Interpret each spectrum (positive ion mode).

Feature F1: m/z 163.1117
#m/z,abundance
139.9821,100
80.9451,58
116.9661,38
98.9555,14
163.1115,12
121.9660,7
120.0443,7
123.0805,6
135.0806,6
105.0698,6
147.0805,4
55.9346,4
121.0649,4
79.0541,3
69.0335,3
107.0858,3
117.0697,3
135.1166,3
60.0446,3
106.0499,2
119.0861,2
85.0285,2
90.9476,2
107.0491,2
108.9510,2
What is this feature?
Ion formula probably C11H15O+. Much of the strong signal is not assigned to this ion. Observed at 63 s.

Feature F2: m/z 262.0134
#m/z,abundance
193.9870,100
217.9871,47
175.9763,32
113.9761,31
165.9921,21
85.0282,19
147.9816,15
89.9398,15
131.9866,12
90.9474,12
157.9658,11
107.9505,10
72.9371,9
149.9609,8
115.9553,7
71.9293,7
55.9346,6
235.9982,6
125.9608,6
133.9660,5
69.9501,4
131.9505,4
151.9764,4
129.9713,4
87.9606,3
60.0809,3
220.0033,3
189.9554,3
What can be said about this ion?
Reads as inorganic or metal-containing ion. Observed at 66 s.

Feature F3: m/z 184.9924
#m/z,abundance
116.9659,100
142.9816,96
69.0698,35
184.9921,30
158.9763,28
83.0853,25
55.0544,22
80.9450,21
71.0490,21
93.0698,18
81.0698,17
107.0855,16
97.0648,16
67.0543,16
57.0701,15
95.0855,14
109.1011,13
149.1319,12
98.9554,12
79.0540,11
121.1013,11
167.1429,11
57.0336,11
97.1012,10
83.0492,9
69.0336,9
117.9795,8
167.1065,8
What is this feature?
Neutral losses: C2H2O to 142.9816. Observed at 66 s.

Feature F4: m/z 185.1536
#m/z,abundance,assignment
116.9658,100,
142.9816,82,
69.0698,36,C5H9+
158.9766,31,
83.0855,25,C6H11+
80.9449,24,
71.0491,23,C4H7O+
55.0545,22,C4H7+
93.0697,22,C7H9+ (C4H12O2 lost)
57.0700,21,C4H9+
67.0543,20,C5H7+
81.0698,20,C6H9+
149.1322,20,C11H17+ (2 H2O lost)
185.1536,19,C11H21O2+ (precursor)
107.0854,18,C8H11+ (C3H10O2 lost)
121.1008,16,C9H13+ (C2H8O2 lost)
97.0647,15,C6H9O+ (C5H12O lost)
57.0337,14,C3H5O+
95.0856,13,C7H11+ (C4H10O2 lost)
167.0529,13,
97.1012,13,C7H13+ (C4H8O2 lost)
79.0542,13,C6H7+
109.1010,12,C8H13+ (C3H8O2 lost)
98.9554,11,
85.0648,9,C5H9O+
117.9796,8,
69.0334,8,C4H5O+
167.1426,8,C11H19O+ (H2O lost)
What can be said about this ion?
The ion is C11H21O2+. Observed at 66 s.

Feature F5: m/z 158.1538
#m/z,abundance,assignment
158.1535,100,C9H20NO+ (precursor)
102.0911,36,C5H12NO+ (C4H8 lost)
125.0023,17,
95.0854,14,C7H11+ (C2H9NO lost)
57.0701,13,C4H9+
106.9917,10,
112.1118,9,C7H14N+ (C2H6O lost)
97.0075,6,
69.0700,5,C5H9+ (C4H11NO lost)
78.9969,4,
139.9818,4,
86.0960,3,C5H12N+ (C4H8O lost)
116.9660,3,
88.0755,3,C4H10NO+ (C5H10 lost)
70.0732,2,
111.9682,2,
60.0445,2,C2H6NO+ (C7H14 lost)
56.0497,2,C3H6N+
128.9503,2,
129.9781,2,
55.9346,2,
80.9449,2,
98.0678,2,
81.0696,2,C6H9+ (C3H11NO lost)
112.0758,2,
102.0549,1,
97.0648,1,
94.0735,1,
Annotation?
Ion C9H20NO+, likely [M+H]+ of C9H19NO; structure open. Observed at 67 s.

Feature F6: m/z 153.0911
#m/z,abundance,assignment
110.0348,100,
93.0698,76,C7H9+ (C2H4O2 lost)
83.0490,64,C5H7O+ (C4H6O lost)
107.0854,64,C8H11+ (CH2O2 lost)
79.0541,59,C6H7+ (C3H6O2 lost)
153.0909,58,C9H13O2+ (precursor)
136.0140,58,
135.1165,42,
69.0700,41,C5H9+ (C4H4O2 lost)
97.0648,38,C6H9O+ (C3H4O lost)
95.0491,37,C6H7O+ (C3H6O lost)
111.0804,36,C7H11O+ (C2H2O lost)
81.0698,35,C6H9+ (C3H4O2 lost)
81.0334,34,C5H5O+ (C4H8O lost)
111.0439,33,C6H7O2+ (C3H6 lost)
135.0801,31,C9H11O+ (H2O lost)
55.0544,30,C4H7+ (C5H6O2 lost)
125.0958,30,C8H13O+ (CO lost)
67.0543,29,C5H7+ (C4H6O2 lost)
95.0854,25,C7H11+ (C2H2O2 lost)
129.9857,24,
57.0337,23,C3H5O+ (C6H8O lost)
125.0599,22,C7H9O2+ (C2H4 lost)
109.1010,21,C8H13+ (CO2 lost)
109.0645,20,C7H9O+ (C2H4O lost)
107.0490,19,C7H7O+ (C2H6O lost)
71.0490,15,C4H7O+ (C5H6O lost)
55.0180,14,C3H3O+ (C6H10O lost)
Which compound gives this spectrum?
The ion is C9H13O2+. Observed at 69 s.

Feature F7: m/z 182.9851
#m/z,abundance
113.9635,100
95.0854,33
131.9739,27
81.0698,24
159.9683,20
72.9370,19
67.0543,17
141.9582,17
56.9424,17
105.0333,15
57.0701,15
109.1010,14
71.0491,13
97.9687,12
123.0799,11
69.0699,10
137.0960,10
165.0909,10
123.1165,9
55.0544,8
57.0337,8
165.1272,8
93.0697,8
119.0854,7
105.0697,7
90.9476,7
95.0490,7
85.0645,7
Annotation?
Likely iron adduct ion: FeC5H7N2O2+. Observed at 75 s.

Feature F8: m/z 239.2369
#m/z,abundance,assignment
89.0597,100,
57.0701,78,C4H9+
95.0856,58,C7H11+
71.0855,57,C5H11+
81.0698,43,C6H9+
133.0859,30,
83.0855,27,C6H11+
67.0544,26,C5H7+
69.0699,24,C5H9+
109.1012,20,C8H13+
85.1011,19,C6H13+
105.0333,16,
215.9119,15,
97.1011,15,C7H13+
233.9219,14,
55.0544,13,C4H7+
185.9013,12,
71.0492,11,C4H7O+
203.9113,11,
93.0697,10,C7H9+
163.0760,10,
99.0803,9,C6H11O+
85.0648,9,C5H9O+
153.9113,9,
187.9168,8,
133.1010,8,
133.0648,7,
121.1012,6,C9H13+
Identity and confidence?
The ion is C16H31O+. Class: Fatty Acyls. Observed at 82 s.

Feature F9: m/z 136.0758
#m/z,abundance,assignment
136.0759,100,C8H10NO+ (precursor)
118.0650,84,C8H8N+ (H2O lost)
91.0541,60,C7H7+ (CH3NO lost)
55.9347,28,
94.0649,27,C6H8N+ (C2H2O lost)
72.9373,16,
90.9478,12,
108.0807,10,C7H10N+ (CO lost)
107.9503,10,
117.9593,7,
93.0574,6,
125.9608,6,
88.0212,6,
76.9332,6,
95.0603,5,
89.9400,5,
119.0359,4,
Annotation?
The ion is C8H10NO+. This scan alone may not settle the call. Observed at 93 s.

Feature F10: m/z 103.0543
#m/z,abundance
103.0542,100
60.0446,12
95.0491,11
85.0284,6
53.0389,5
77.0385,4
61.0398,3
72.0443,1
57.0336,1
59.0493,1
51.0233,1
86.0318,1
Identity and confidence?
The ion is C8H7+. This scan alone may not settle the call. Observed at 94 s.

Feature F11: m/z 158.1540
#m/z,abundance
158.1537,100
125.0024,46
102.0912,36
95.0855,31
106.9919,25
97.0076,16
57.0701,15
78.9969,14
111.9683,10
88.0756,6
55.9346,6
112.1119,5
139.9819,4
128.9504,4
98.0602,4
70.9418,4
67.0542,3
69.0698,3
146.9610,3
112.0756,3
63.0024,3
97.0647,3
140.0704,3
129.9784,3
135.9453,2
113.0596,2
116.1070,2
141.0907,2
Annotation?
Ion C9H20NO+, likely [M+H]+ of C9H19NO; structure open. Observed at 96 s.

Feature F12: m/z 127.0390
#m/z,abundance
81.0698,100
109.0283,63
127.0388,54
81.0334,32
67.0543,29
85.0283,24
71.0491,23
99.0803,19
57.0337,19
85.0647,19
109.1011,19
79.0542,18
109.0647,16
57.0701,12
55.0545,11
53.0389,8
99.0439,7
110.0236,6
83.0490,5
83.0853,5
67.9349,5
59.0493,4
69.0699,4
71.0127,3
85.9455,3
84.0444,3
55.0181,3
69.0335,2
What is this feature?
The ion is C6H7O3+. Observed at 97 s.

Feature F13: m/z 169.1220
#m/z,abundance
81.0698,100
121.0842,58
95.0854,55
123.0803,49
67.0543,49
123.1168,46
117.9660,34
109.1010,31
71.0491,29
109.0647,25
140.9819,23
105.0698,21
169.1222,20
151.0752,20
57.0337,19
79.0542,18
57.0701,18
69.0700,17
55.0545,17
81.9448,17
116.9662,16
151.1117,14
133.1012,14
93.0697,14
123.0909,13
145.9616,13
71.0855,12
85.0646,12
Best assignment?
Neutral losses: H2O to 151.1117, CH2O2 to 123.1168, C2H6O to 123.0803, C2H4O2 to 109.1010. Small ions: 151.1117 C10H15O+, 123.1168 C9H15+, 123.0803 C8H11O+, 109.1010 C8H13+, 109.0647 C7H9O+, 95.0854 C7H11+, 93.0697 C7H9+, 85.0646 C5H9O+, 81.0698 C6H9+, 79.0542 C6H7+, 71.0855 C5H11+, 71.0491 C4H7O+, 69.0700 C5H9+, 67.0543 C5H7+, 57.0701 C4H9+, 57.0337 C3H5O+, 55.0545 C4H7+. Observed at 106 s.

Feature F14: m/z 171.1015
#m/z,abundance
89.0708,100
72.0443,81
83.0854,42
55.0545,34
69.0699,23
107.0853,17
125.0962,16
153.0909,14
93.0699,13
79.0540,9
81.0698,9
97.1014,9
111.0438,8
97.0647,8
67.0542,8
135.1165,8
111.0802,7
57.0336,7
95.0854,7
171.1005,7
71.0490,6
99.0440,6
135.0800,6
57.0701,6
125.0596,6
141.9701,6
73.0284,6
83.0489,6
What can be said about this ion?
Ion C9H15O3+, likely [M+H]+ of C9H14O3; structure open. Observed at 119 s.

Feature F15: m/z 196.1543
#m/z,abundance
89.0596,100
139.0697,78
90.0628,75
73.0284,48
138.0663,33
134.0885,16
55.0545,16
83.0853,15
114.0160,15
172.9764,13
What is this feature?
Ion formula probably C8H22NO4+. This spectrum alone may not be enough to confirm it. Observed at 127 s.

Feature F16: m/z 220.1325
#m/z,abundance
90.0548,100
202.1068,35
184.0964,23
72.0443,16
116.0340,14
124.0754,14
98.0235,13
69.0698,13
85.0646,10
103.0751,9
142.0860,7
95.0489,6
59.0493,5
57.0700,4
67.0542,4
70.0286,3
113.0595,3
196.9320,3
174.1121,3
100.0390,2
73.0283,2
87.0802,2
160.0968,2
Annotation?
Small ions: 142.0860 C7H12NO2+, 124.0754 C7H10NO+, 103.0751 C5H11O2+, 98.0235 C4H4NO2+, 95.0489 C6H7O+, 90.0548 C3H8NO2+, 85.0646 C5H9O+, 72.0443 C3H6NO+, 69.0698 C5H9+. Observed at 130 s.

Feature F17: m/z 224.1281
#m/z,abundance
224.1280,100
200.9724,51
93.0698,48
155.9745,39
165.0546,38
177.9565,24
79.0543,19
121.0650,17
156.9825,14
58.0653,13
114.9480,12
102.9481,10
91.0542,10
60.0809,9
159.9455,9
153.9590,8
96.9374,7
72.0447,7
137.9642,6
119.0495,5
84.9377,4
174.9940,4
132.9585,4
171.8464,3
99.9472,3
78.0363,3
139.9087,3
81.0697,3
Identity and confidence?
The ion is C12H18NO3+. Observed at 138 s.

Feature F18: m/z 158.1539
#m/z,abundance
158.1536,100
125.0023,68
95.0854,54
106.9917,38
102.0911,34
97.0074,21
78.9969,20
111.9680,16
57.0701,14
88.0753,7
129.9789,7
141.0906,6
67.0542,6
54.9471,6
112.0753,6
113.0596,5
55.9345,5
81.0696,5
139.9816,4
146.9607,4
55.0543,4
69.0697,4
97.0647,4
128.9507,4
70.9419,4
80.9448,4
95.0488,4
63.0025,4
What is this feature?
Ion C9H20NO+, likely [M+H]+ of C9H19NO; structure open. Observed at 152 s.

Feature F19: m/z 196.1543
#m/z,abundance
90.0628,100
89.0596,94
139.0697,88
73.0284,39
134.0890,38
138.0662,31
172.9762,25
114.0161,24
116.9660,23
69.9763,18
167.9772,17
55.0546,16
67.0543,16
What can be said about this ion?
Ion formula probably C8H22NO4+. This spectrum alone may not be enough to confirm it. Observed at 153 s.

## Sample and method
Species: Mus musculus
Instrument: Q Exactive
Dataset: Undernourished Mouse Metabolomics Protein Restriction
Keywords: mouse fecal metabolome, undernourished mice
